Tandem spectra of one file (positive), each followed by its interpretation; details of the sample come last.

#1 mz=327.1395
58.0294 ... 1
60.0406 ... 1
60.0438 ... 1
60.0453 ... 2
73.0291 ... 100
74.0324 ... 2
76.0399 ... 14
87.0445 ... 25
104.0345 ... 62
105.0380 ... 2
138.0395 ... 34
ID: Fragments with one fitting formula: 104.0345 C3H6NO3+, 87.0445 C4H7O2+, 76.0399 C2H6NO2+. tR 87 s.

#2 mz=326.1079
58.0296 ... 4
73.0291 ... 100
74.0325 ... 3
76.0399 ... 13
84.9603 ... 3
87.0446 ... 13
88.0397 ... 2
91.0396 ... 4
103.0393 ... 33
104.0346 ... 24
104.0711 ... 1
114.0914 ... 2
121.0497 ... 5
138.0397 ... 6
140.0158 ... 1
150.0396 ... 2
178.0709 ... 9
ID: Fragments with one fitting formula: 104.0346 C3H6NO3+, 103.0393 C4H7O3+, 87.0446 C4H7O2+, 76.0399 C2H6NO2+. tR 108 s.

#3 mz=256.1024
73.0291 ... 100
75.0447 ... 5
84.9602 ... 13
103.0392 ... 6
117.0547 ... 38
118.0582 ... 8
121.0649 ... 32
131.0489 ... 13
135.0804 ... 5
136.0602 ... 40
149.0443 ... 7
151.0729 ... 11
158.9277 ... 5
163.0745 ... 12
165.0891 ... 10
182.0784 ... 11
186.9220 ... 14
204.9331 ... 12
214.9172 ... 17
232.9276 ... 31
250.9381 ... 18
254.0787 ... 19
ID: Fragments with one fitting formula: 117.0547 C5H9O3+, 103.0392 C4H7O3+. tR 106 s.

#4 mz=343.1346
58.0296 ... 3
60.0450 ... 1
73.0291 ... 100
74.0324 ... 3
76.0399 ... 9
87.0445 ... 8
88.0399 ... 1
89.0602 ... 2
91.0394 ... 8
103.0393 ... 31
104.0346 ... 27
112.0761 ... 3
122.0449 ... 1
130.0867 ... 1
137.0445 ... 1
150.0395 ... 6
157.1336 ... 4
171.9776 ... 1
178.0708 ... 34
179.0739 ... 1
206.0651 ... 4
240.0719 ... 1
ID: Fragments with one fitting formula: 104.0346 C3H6NO3+, 103.0393 C4H7O3+, 91.0394 C3H7O3+, 87.0445 C4H7O2+, 76.0399 C2H6NO2+. tR 102 s.

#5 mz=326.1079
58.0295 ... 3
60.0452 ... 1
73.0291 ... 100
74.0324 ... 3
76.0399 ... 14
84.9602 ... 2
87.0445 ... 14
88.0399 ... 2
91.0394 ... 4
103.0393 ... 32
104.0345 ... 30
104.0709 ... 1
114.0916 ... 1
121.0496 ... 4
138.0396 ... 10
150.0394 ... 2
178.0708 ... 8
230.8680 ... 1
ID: Fragments with one fitting formula: 104.0345 C3H6NO3+, 103.0393 C4H7O3+, 87.0445 C4H7O2+, 76.0399 C2H6NO2+. tR 104 s.

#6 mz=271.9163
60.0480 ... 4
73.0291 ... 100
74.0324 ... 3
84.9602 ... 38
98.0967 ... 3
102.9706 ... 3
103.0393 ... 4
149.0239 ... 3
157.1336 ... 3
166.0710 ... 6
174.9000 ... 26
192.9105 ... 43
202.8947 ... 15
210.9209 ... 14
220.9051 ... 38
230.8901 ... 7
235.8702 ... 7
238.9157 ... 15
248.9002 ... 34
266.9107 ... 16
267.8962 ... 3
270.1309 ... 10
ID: Reads as inorganic or metal-containing ion. Estimated probability 0.80. tR 102 s.

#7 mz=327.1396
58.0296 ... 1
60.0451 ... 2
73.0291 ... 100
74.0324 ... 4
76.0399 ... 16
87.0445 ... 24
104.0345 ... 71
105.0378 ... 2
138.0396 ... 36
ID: Fragments with one fitting formula: 104.0345 C3H6NO3+, 87.0445 C4H7O2+, 76.0399 C2H6NO2+. tR 91 s.

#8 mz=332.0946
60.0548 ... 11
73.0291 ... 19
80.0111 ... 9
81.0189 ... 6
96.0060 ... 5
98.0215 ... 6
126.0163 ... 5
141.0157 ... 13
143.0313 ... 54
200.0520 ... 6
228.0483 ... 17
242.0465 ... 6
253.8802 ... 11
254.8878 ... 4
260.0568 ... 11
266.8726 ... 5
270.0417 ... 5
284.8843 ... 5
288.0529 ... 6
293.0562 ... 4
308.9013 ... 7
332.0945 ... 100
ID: Mass differences fit C5H8O4 to 200.0520. tR 89 s.

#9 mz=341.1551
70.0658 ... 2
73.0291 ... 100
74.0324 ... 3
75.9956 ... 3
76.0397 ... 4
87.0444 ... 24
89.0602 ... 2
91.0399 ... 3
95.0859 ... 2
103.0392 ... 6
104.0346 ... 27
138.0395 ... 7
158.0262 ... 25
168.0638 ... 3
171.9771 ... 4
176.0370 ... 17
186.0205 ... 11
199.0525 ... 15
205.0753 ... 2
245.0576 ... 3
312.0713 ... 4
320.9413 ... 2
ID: Fragments with one fitting formula: 104.0346 C3H6NO3+, 103.0392 C4H7O3+, 87.0444 C4H7O2+. tR 89 s.

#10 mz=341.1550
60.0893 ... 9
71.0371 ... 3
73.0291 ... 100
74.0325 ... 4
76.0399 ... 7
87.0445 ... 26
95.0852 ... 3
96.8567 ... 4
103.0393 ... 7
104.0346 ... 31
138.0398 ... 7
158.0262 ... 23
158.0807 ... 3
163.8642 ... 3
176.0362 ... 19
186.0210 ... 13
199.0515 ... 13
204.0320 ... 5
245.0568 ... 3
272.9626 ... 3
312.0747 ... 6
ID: Fragments with one fitting formula: 104.0346 C3H6NO3+, 103.0393 C4H7O3+, 87.0445 C4H7O2+, 76.0399 C2H6NO2+. tR 93 s.

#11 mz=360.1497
59.0500 ... 8 "C3H7O+"
59.9847 ... 3
73.0291 ... 100 "C3H5O2+"
74.0325 ... 3
75.0448 ... 1
87.0446 ... 12 "C4H7O2+"
89.0602 ... 7 "C4H9O2+"
91.0394 ... 10 "C3H7O3+"
103.0393 ... 12 "C4H7O3+"
105.0551 ... 2
117.0549 ... 1
121.0502 ... 1
136.0604 ... 17
137.0446 ... 1
232.9286 ... 2
ID: Ion formula probably C12H26NO11+. Estimated probability 0.51. tR 89 s.

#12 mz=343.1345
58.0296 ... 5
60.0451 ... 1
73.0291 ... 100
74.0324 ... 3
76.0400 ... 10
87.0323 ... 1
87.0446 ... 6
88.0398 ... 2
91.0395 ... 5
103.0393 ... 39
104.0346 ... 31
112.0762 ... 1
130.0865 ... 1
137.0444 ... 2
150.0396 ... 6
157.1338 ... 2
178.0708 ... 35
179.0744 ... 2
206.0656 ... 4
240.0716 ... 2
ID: Fragments with one fitting formula: 104.0346 C3H6NO3+, 103.0393 C4H7O3+, 91.0395 C3H7O3+, 87.0446 C4H7O2+. tR 106 s.

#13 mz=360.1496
59.0500 ... 9 "C3H7O+"
60.0581 ... 2
73.0291 ... 100 "C3H5O2+"
74.0324 ... 3
87.0446 ... 14 "C4H7O2+"
89.0602 ... 6 "C4H9O2+"
91.0394 ... 11 "C3H7O3+"
103.0393 ... 14 "C4H7O3+"
104.0425 ... 1
105.0550 ... 1
121.0498 ... 1
136.0603 ... 15
137.0447 ... 1
232.9281 ... 2
250.9392 ... 1
ID: Ion formula probably C12H26NO11+. Estimated probability 0.51. tR 96 s.

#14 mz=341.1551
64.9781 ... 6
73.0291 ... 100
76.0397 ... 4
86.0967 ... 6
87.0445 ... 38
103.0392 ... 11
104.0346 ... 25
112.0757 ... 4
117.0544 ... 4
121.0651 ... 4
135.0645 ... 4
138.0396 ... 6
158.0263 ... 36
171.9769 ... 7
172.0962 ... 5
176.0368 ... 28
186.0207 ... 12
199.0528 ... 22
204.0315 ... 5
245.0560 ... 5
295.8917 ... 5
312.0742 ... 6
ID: Fragments with one fitting formula: 104.0346 C3H6NO3+, 103.0392 C4H7O3+, 87.0445 C4H7O2+, 86.0967 C5H12N+. tR 96 s.

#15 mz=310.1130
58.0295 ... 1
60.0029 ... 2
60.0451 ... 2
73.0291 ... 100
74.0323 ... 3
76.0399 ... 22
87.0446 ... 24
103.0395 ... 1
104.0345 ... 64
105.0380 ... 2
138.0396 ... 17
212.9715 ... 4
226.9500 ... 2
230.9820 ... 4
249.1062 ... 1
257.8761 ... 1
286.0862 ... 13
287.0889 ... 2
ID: Fragments with one fitting formula: 104.0345 C3H6NO3+, 87.0446 C4H7O2+, 76.0399 C2H6NO2+. tR 91 s.

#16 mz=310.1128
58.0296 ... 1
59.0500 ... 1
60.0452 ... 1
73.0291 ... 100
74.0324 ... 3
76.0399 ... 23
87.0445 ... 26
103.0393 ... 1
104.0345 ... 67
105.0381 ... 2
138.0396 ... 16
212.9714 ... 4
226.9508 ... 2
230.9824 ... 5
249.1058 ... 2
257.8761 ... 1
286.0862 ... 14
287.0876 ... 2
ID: Fragments with one fitting formula: 104.0345 C3H6NO3+, 87.0445 C4H7O2+, 76.0399 C2H6NO2+. tR 87 s.

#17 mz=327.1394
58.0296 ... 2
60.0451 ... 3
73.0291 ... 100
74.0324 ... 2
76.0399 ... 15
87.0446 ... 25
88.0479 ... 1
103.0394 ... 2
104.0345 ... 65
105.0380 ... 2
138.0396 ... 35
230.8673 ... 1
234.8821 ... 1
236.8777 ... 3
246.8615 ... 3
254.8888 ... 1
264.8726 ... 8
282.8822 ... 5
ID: Fragments with one fitting formula: 104.0345 C3H6NO3+, 87.0446 C4H7O2+, 76.0399 C2H6NO2+. tR 98 s.

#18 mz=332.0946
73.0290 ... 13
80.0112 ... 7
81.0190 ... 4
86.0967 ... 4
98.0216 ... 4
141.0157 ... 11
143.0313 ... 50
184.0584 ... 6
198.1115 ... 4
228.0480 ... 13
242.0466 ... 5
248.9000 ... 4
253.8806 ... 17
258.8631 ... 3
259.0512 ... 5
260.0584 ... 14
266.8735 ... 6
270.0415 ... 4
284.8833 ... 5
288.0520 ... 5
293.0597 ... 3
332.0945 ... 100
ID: Fragments with one fitting formula: 86.0967 C5H12N+, 73.0290 C3H5O2+. tR 93 s.

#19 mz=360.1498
59.0500 ... 5 "C3H7O+"
70.0658 ... 2
73.0291 ... 100 "C3H5O2+"
74.0322 ... 3
75.0447 ... 1
87.0446 ... 14 "C4H7O2+"
89.0603 ... 6 "C4H9O2+"
91.0395 ... 12 "C3H7O3+"
103.0392 ... 15 "C4H7O3+"
105.0546 ... 2
129.0181 ... 1
136.0603 ... 14
137.0438 ... 1
149.0449 ... 1
166.0708 ... 3
199.0048 ... 2
206.9287 ... 1
217.0154 ... 5
224.9381 ... 1
232.9279 ... 4
250.9388 ... 2
308.8067 ... 2
ID: Ion formula probably C12H26NO11+. Estimated probability 0.51. tR 104 s.

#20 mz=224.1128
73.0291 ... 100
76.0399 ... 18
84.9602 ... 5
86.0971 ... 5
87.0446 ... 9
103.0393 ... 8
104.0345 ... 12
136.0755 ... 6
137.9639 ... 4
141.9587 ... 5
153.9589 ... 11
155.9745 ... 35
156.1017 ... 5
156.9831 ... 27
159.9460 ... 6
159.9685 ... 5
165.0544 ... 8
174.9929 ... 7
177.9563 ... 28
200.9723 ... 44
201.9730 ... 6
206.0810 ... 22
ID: Ion C8H18NO6+, likely [M+NH4]+ of C8H14O6; structure open. tR 100 s.

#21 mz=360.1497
59.0500 ... 8 "C3H7O+"
73.0291 ... 100 "C3H5O2+"
74.0324 ... 2
87.0445 ... 12 "C4H7O2+"
89.0602 ... 5 "C4H9O2+"
91.0394 ... 10 "C3H7O3+"
103.0393 ... 13 "C4H7O3+"
105.0552 ... 1
117.0544 ... 1
122.0815 ... 1
136.0604 ... 17
137.0443 ... 2
166.0709 ... 1
232.9275 ... 1
ID: Ion formula probably C12H26NO11+. Estimated probability 0.51. tR 100 s.

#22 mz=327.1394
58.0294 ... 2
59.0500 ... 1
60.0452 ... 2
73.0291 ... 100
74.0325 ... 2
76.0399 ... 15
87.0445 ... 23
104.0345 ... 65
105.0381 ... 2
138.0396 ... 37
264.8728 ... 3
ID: Fragments with one fitting formula: 104.0345 C3H6NO3+, 87.0445 C4H7O2+, 76.0399 C2H6NO2+. tR 94 s.

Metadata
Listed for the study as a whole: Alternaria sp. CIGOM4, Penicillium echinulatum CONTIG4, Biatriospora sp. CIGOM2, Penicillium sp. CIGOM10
MS platform: Q Exactive Plus
Extract: methanol-chloroform 1:1, defatted with hexane
Material: fungal solid rice culture extract
Data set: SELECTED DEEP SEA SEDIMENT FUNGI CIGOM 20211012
